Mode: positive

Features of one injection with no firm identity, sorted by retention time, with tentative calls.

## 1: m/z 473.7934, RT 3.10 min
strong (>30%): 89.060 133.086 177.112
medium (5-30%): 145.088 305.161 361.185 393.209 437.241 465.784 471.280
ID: Low-mass fragments fit 133.086 C6H13O3+, 89.060 C4H9O2+. Possible markers: 133.086 (polyethylene glycol unit), 89.060 (polyethylene glycol unit). Formula: undetermined. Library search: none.

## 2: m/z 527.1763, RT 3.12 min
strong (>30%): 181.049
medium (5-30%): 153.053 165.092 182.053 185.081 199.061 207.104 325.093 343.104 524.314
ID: Tentatively COc1cc(C(=O)OCC2OC(Oc3cc(OC)c(OC)c(OC)c3)C(O)C(O)C2O)cc(OC)c1O or a related isomer (C24H30O13, [M+H]+).
Peak assignments: 165.092 = C10H13O2+ | 181.049 = C9H9O4+ | 185.081 = C9H13O4+ | 325.093 = C15H17O8+ | 343.104 = C15H19O9+
Ranked candidates for C24H30O13 [M+H]+: COc1cc(C(=O)OCC2OC(Oc3cc(OC)c(OC)c(OC)c3)C(O)C(O)C2O)cc(OC)c1O, p=12% | COc1cc(OC)c(OC2OC(COC(=O)c3cc(OC)c(O)c(OC)c3)C(O)C(O)C2O)c(OC)c1 (in silico), p=4% | other, p=84%

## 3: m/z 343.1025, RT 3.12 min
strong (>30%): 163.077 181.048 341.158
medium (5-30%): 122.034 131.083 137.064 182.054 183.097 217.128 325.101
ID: Composition C15H19O9+; not identified further. A better scan would help confirm this. Some main peaks are unassigned, so the spectrum may be mixed.

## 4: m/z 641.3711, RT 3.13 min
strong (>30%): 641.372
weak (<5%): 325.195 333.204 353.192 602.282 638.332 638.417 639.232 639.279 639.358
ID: Tentative composition C28H58NaO14+. This ion alone may not settle the call.

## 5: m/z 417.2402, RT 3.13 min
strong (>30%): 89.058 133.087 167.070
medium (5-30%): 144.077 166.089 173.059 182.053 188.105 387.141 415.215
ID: Low-mass fragments fit 144.077 C5H10N3O2+, 133.087 C6H13O3+. Possible markers: 133.087 (polyethylene glycol unit). Formula: undetermined. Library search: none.

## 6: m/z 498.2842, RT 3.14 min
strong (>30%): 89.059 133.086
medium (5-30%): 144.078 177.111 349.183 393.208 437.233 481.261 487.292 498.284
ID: Tentative composition C29H40NO6+. A better scan would help confirm this.
Peak assignments: 349.183 = C26H23N+• | 393.208 = C28H27NO+• | 437.233 = C27H33O5+ | 498.284 = C29H40NO6+ (precursor)

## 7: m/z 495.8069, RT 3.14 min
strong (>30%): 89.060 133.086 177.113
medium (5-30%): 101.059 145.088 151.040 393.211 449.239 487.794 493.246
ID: Low-mass fragments fit 133.086 C6H13O3+, 101.059 C5H9O2+, 89.060 C4H9O2+. Possible markers: 133.086 (polyethylene glycol unit), 89.060 (polyethylene glycol unit). Formula: undetermined. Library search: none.

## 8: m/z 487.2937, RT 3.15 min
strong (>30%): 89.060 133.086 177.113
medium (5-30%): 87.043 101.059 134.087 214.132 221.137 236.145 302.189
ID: Low-mass fragments fit 133.086 C6H13O3+. Possible markers: 133.086 (polyethylene glycol unit). Formula: undetermined. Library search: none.

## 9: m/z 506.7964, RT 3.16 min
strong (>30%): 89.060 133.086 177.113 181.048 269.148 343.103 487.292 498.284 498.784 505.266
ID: Low-mass fragments fit 133.086 C6H13O3+, 89.060 C4H9O2+. Possible markers: 133.086 (polyethylene glycol unit), 89.060 (polyethylene glycol unit). Formula: undetermined. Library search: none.

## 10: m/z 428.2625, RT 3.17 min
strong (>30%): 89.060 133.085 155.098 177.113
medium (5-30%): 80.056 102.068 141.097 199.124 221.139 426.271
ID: Low-mass fragments fit 89.060 C4H9O2+. Possible markers: 89.060 (polyethylene glycol unit). Formula: undetermined. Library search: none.

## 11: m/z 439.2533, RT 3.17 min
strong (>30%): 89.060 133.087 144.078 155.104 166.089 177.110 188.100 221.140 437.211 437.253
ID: Low-mass fragments fit 89.060 C4H9O2+. Possible markers: 89.060 (polyethylene glycol unit). Formula: undetermined. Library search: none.

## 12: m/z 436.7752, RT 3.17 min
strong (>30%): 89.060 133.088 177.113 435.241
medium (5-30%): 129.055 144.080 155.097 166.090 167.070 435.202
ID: Low-mass fragments fit 129.055 C6H9O3+, 89.060 C4H9O2+. Possible markers: 89.060 (polyethylene glycol unit). Formula: undetermined. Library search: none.

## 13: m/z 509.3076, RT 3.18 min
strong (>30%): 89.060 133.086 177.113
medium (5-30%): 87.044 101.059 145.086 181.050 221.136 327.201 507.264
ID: Low-mass fragments fit 145.086 C7H13O3+, 133.086 C6H13O3+, 89.060 C4H9O2+. Possible markers: 133.086 (polyethylene glycol unit), 89.060 (polyethylene glycol unit). Formula: undetermined. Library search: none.

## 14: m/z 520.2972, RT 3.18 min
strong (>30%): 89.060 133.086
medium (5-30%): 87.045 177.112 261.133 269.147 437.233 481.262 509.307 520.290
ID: Tentative composition C21H46NO13+. This spectrum alone may not be enough to confirm it.
Peak assignments: 87.045 = C4H7O2+ | 89.060 = C4H9O2+ | 133.086 = C6H13O3+ | 177.112 = C8H17O4+ | 261.133 = C12H21O6+

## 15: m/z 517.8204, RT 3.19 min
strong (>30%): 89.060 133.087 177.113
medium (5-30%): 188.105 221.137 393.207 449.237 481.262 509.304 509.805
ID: Low-mass fragments fit 89.060 C4H9O2+. Possible markers: 89.060 (polyethylene glycol unit). Formula: undetermined. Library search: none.

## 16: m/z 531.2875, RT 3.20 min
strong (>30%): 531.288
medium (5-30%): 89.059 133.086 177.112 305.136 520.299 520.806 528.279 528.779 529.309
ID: Low-mass fragments fit 133.086 C6H13O3+. Possible markers: 133.086 (polyethylene glycol unit). Formula: undetermined. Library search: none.

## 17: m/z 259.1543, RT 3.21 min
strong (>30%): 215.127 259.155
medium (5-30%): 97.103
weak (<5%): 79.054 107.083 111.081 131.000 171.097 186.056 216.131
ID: Tentative composition C13H23O5+. A better scan would help confirm this.

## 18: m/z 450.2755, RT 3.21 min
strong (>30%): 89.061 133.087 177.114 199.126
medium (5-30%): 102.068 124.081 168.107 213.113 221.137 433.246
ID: Tentative composition C27H36N3O3+.

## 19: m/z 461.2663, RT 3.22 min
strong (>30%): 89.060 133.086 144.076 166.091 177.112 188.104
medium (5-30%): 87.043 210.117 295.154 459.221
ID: Low-mass fragments fit 144.076 C5H10N3O2+, 133.086 C6H13O3+, 89.060 C4H9O2+. Possible markers: 133.086 (polyethylene glycol unit), 89.060 (polyethylene glycol unit). Formula: undetermined. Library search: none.

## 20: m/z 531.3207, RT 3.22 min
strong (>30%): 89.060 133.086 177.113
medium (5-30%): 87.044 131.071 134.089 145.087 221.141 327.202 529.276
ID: Low-mass fragments fit 145.087 C7H13O3+, 133.086 C6H13O3+, 89.060 C4H9O2+, 87.044 C4H7O2+. Possible markers: 133.086 (polyethylene glycol unit), 89.060 (polyethylene glycol unit). Formula: undetermined. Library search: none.

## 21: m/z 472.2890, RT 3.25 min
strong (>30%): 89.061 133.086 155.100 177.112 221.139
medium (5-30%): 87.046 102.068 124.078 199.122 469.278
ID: Tentative composition C24H42NO8+. A better scan would help confirm this.
Peak assignments: 89.061 = C4H9O2+ | 133.086 = C6H13O3+ | 177.112 = C8H17O4+ | 221.139 = C10H21O5+

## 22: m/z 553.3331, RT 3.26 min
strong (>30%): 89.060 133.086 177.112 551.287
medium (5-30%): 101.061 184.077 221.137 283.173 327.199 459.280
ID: Low-mass fragments fit 133.086 C6H13O3+, 89.060 C4H9O2+. Possible markers: 133.086 (polyethylene glycol unit), 89.060 (polyethylene glycol unit). Formula: undetermined. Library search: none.

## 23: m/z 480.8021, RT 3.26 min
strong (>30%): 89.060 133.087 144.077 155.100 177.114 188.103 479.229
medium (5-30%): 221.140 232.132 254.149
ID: Low-mass fragments fit 144.077 C5H10N3O2+, 89.060 C4H9O2+. Possible markers: 89.060 (polyethylene glycol unit). Formula: undetermined. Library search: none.

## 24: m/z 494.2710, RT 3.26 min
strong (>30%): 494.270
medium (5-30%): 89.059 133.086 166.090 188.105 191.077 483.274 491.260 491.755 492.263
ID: Tentative composition C24H41NNaO8+. This ion alone may not settle the call.

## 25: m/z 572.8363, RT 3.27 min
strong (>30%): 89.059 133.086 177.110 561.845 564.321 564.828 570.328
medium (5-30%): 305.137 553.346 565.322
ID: Low-mass fragments fit 133.086 C6H13O3+, 89.059 C4H9O2+. Possible markers: 133.086 (polyethylene glycol unit), 89.059 (polyethylene glycol unit). Formula: undetermined. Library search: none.

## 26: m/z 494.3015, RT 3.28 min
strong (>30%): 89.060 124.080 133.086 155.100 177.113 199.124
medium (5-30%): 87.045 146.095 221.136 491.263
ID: Low-mass fragments fit 133.086 C6H13O3+, 89.060 C4H9O2+. Possible markers: 133.086 (polyethylene glycol unit), 89.060 (polyethylene glycol unit). Formula: undetermined. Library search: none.

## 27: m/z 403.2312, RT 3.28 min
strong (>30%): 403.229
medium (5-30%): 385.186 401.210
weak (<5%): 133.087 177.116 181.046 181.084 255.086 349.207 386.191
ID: Tentative composition C24H35O3S+. A better scan would help confirm this.

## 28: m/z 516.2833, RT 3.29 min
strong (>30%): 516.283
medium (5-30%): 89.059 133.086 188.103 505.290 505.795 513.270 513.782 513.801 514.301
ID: Tentative composition C22H46NO10S+. A better scan would help confirm this.

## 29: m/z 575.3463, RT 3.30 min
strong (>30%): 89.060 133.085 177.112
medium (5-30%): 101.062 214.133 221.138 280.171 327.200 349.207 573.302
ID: [M+H]+ of C26H54O11S; probably CCCCCCCCCCCCOCCOCCOCCOCCOCCOCCOCCOS(=O)(=O)O or a near isomer.
Peak assignments: 89.060 = C4H9O2+ | 133.085 = C6H13O3+ | 177.112 = C8H17O4+ | 221.138 = C10H21O5+
Ranked candidates for C26H54O11S [M+H]+: CCCCCCCCCCCCOCCOCCOCCOCCOCCOCCOCCOS(=O)(=O)O, p=71% | other, p=29%

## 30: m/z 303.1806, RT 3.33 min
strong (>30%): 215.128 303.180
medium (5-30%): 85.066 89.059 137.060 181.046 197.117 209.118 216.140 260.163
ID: Tentatively Tributyrin (C4:0), CCCC(=O)OCC(COC(=O)CCC)OC(=O)CCC (C15H26O6, [M+H]+).
Peak assignments: 89.059 = C4H9O2+ | 137.060 = C8H9O2+ | 197.117 = C11H17O3+ | 209.118 = C12H17O3+ | 215.128 = C11H19O4+ | 303.180 = C15H27O6+ (precursor)
Ranked candidates for C15H26O6 [M+H]+: Tributyrin (C4:0), CCCC(=O)OCC(COC(=O)CCC)OC(=O)CCC, p=58% | 2,3-bis(2-methylpropanoyloxy)propyl 2-methylpropanoate, CC(C)C(=O)OCC(COC(=O)C(C)C)OC(=O)C(C)C, p=10% | [2-(acetyloxymethyl)-2-(propanoyloxymethyl)butyl] butanoate, CCCC(=O)OCC(CC)(COC(C)=O)COC(=O)CC, p=4% | other, p=28%

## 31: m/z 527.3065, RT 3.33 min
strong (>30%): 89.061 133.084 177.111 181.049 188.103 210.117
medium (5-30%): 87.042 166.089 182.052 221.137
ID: Tentative composition C24H47O12+. A better scan would help confirm this. Some main peaks are unassigned, so the spectrum may be mixed.

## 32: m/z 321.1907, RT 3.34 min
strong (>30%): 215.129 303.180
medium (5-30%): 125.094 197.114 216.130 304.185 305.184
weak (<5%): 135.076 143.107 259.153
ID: Tentative composition C15H29O7+. This ion alone may not settle the call.
Peak assignments: 215.129 = C11H19O4+ | 303.180 = C15H27O6+

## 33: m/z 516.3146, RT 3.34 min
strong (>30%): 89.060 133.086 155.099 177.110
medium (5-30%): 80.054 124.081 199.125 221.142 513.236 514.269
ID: Low-mass fragments fit 133.086 C6H13O3+, 89.060 C4H9O2+. Possible markers: 133.086 (polyethylene glycol unit), 89.060 (polyethylene glycol unit). Formula: undetermined. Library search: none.

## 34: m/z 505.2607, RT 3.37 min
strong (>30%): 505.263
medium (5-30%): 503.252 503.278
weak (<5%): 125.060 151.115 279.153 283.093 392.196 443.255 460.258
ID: Low-mass fragments fit 125.060 C7H9O2+. Formula: undetermined. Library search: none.
